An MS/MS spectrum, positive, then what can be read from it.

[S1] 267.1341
strong (>30%): 120.081 [C8H10N+] 136.076 [C8H10NO+]
medium (5-30%): 119.049 [C8H7O+] 137.080 267.134 [C13H19N2O4+ precursor]
weak (<5%): 70.065 72.081 91.054 102.055 104.071 121.084 147.044 166.086 222.062
-> [M+H]+ of C13H18N2O4; a weak lead is 2-(2-aminobutanoylamino)-3-(4-hydroxyphenyl)propanoic acid, CCC(N)C(=O)NC(Cc1ccc(O)cc1)C(=O)O or something close to it. Class: Carboxylic acids and derivatives. Observed at 58 s.

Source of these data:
Sample origin: Homo sapiens
Instrument: Q Exactive
Preparation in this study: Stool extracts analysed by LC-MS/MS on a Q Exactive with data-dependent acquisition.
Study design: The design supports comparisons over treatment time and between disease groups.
This injection: material: feces; clinical group: inflammatory bowel disease; time: week 3
Study: Untargeted Metabolomics Samples UCSD
Accession: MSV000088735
